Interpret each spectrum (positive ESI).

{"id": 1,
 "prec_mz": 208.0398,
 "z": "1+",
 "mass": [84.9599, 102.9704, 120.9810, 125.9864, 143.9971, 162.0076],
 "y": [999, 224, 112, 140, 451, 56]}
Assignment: Probably not a sample metabolite as such: calcium adduct ion, CaC7H10N3O2+. It comes off at 3.8 min.

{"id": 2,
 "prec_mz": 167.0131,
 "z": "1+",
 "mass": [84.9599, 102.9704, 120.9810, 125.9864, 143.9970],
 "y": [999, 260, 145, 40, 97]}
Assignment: Likely inorganic or metal-containing ion. It comes off at 3.8 min.

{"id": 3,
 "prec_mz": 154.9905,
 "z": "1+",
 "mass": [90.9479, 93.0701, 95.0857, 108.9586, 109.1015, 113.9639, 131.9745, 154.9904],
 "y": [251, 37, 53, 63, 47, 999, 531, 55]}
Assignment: Probably not a sample metabolite as such: iron adduct ion, FeC4H7N2O+. It comes off at 3.8 min.

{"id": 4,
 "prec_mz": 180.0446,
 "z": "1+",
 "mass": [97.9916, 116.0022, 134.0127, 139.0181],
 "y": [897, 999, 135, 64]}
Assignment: Probably not a sample metabolite as such: calcium adduct ion, CaC6H10N3O+. It comes off at 3.8 min.

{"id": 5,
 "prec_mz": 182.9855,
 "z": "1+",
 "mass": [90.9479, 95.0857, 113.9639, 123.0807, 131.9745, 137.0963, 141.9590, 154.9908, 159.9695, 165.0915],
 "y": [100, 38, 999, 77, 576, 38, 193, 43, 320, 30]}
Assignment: Likely inorganic or metal-containing ion. A better scan would help confirm this. It comes off at 3.9 min.

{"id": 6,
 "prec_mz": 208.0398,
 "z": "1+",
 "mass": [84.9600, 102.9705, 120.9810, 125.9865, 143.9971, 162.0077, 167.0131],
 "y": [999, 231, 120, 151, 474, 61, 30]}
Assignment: Probably not a sample metabolite as such: calcium adduct ion, CaC7H10N3O2+. It comes off at 3.9 min.

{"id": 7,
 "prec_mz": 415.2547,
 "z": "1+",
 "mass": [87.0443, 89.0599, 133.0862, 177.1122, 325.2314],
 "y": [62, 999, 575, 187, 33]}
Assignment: [M+H]+ of C18H38O10; best candidate, uncertain: Nonaethylene glycol, OCCOCCOCCOCCOCCOCCOCCOCCOCCO. Class: Organooxygen compounds. It comes off at 3.9 min.
Ranked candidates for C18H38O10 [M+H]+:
Nonaethylene glycol, OCCOCCOCCOCCOCCOCCOCCOCCOCCO, p=0.66
other, p=0.34
Annotated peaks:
87.0443: C4H7O2+
89.0599: C4H9O2+
133.0862: C6H13O3+
177.1122: C8H17O4+

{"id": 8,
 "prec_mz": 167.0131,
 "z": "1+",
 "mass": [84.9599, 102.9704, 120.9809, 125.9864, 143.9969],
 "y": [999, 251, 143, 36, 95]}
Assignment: Likely inorganic or metal-containing ion. It comes off at 3.9 min.

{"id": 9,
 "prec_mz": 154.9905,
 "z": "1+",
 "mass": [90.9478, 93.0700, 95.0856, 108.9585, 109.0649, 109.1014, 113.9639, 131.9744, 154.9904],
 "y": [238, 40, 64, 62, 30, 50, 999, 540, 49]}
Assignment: Probably not a sample metabolite as such: iron adduct ion, FeC4H7N2O+. It comes off at 3.9 min.

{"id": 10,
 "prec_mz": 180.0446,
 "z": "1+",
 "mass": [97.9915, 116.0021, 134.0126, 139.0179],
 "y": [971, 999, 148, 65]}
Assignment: Probably not a sample metabolite as such: calcium adduct ion, CaC6H10N3O+. It comes off at 3.9 min.

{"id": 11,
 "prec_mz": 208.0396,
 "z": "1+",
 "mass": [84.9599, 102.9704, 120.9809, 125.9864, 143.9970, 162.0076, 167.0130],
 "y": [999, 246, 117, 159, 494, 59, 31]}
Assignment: Probably not a sample metabolite as such: calcium adduct ion, CaC7H10N3O2+. It comes off at 4.0 min.

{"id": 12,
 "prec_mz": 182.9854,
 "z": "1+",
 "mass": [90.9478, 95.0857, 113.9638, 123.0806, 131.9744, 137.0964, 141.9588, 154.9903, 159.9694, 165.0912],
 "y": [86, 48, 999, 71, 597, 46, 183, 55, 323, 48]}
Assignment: Likely inorganic or metal-containing ion. A better scan would help confirm this. It comes off at 4.0 min.

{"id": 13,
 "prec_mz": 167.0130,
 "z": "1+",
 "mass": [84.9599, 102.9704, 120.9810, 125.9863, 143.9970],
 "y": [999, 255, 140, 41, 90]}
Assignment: Likely inorganic or metal-containing ion. It comes off at 4.0 min.

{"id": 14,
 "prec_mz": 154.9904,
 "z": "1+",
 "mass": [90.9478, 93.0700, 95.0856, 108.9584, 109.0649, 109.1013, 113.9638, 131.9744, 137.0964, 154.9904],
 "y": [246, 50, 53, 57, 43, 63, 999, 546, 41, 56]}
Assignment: Probably not a sample metabolite as such: iron adduct ion, FeC4H7N2O+. It comes off at 4.0 min.

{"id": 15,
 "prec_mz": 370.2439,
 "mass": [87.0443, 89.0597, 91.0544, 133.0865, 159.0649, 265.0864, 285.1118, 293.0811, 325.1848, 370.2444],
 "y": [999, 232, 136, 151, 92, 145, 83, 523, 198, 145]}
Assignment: Likely formula C16H32O8 ([M+NH4]+, ion C16H36NO8+). It comes off at 4.0 min.
Annotated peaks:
87.0443: C4H7O2+
89.0597: C4H9O2+
91.0544: C7H7+
133.0865: C6H13O3+
159.0649: C7H11O4+
370.2444: precursor

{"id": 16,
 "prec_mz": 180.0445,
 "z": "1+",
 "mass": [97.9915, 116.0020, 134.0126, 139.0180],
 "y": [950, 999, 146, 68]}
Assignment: Probably not a sample metabolite as such: calcium adduct ion, CaC6H10N3O+. It comes off at 4.0 min.

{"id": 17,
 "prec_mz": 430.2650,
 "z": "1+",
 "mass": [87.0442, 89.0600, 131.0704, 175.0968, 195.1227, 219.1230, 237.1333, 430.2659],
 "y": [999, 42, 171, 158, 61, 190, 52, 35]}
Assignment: Best ion formula, uncertain: C18H40NO10+. It comes off at 4.1 min.
Annotated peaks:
87.0442: C4H7O2+
89.0600: C4H9O2+
131.0704: C6H11O3+
175.0968: C8H15O4+
195.1227: C8H19O5+
219.1230: C10H19O5+
237.1333: C10H21O6+
430.2659: precursor

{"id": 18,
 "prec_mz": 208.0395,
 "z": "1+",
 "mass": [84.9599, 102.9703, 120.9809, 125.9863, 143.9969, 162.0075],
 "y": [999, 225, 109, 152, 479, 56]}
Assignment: Probably not a sample metabolite as such: calcium adduct ion, CaC7H10N3O2+. It comes off at 4.1 min.

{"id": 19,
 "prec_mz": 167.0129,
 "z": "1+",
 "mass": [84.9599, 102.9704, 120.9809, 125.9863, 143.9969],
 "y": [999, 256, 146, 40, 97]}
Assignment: Likely inorganic or metal-containing ion. It comes off at 4.1 min.

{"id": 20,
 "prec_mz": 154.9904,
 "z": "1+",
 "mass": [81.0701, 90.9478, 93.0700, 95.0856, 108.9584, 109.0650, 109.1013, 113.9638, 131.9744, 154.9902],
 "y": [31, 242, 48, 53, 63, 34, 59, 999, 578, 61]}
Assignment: Probably not a sample metabolite as such: iron adduct ion, FeC4H7N2O+. It comes off at 4.1 min.

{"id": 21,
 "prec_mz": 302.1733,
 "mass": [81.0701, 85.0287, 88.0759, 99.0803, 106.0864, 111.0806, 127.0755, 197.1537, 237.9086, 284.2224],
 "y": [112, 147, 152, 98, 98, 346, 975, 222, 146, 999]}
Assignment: Best ion formula, uncertain: C16H25NNaO3+. Another ion of the same compound would help confirm this. It comes off at 4.1 min.
Annotated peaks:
81.0701: C6H9+
85.0287: C4H5O2+
88.0759: C4H10NO+
99.0803: C6H11O+
106.0864: C4H12NO2+
111.0806: C7H11O+
127.0755: C7H11O2+
197.1537: C12H21O2+

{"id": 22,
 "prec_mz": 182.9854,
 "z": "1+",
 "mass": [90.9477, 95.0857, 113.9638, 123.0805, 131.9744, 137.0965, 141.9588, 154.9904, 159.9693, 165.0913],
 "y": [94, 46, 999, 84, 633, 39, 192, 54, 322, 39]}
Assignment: Probably not a sample metabolite as such: iron adduct ion, FeC5H7N2O2+. A better scan would help confirm this. It comes off at 4.1 min.

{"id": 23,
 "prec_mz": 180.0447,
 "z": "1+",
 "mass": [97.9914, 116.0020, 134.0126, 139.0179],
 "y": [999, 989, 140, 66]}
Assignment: Probably not a sample metabolite as such: calcium adduct ion, CaC6H10N3O+. It comes off at 4.2 min.

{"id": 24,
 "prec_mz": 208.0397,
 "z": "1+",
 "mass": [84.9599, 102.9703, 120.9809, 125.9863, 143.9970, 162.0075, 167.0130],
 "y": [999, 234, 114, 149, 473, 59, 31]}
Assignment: Probably not a sample metabolite as such: calcium adduct ion, CaC7H10N3O2+. It comes off at 4.2 min.

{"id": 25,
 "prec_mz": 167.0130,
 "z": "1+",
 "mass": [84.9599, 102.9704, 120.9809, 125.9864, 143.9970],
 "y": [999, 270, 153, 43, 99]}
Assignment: Likely inorganic or metal-containing ion. It comes off at 4.2 min.

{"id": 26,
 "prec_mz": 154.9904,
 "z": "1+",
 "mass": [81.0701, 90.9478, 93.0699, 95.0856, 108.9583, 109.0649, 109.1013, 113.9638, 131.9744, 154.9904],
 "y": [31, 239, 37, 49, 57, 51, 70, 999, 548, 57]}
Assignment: Probably not a sample metabolite as such: iron adduct ion, FeC4H7N2O+. It comes off at 4.2 min.

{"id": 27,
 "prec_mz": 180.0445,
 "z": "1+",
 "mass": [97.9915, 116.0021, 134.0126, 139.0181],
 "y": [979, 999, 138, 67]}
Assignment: Probably not a sample metabolite as such: calcium adduct ion, CaC6H10N3O+. It comes off at 4.2 min.

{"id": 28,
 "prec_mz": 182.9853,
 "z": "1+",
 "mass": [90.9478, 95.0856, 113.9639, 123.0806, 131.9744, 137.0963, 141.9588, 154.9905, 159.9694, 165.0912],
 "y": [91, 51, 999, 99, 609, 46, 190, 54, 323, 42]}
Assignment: Probably not a sample metabolite as such: iron adduct ion, FeC5H7N2O2+. A better scan would help confirm this. It comes off at 4.2 min.

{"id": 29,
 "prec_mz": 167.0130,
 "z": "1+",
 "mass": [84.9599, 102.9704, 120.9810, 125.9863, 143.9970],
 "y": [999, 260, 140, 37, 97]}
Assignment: Likely inorganic or metal-containing ion. It comes off at 4.3 min.

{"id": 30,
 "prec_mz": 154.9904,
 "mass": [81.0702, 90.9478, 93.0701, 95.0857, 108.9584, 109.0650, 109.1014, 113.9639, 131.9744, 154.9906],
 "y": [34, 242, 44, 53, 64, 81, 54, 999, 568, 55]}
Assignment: Probably not a sample metabolite as such: iron adduct ion, FeC4H7N2O+. It comes off at 4.3 min.

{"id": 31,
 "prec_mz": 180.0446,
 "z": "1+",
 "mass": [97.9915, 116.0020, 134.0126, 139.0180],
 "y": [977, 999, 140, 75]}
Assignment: Probably not a sample metabolite as such: calcium adduct ion, CaC6H10N3O+. It comes off at 4.3 min.

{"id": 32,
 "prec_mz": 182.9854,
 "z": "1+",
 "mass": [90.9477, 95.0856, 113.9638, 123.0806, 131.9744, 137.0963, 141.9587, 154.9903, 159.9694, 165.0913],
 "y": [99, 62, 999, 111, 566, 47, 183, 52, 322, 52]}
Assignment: Probably not a sample metabolite as such: iron adduct ion, FeC5H7N2O2+. A better scan would help confirm this. It comes off at 4.3 min.

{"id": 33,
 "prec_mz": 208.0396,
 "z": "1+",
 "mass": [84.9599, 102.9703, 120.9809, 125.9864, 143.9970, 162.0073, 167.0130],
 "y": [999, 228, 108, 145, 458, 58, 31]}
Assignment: Probably not a sample metabolite as such: calcium adduct ion, CaC7H10N3O2+. It comes off at 4.4 min.

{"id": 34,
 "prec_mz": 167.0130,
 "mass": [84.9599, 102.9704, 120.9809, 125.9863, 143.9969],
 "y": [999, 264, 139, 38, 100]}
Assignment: Likely inorganic or metal-containing ion. It comes off at 4.4 min.

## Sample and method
Acquired on: Q Exactive
This injection: run type: blank
Dataset: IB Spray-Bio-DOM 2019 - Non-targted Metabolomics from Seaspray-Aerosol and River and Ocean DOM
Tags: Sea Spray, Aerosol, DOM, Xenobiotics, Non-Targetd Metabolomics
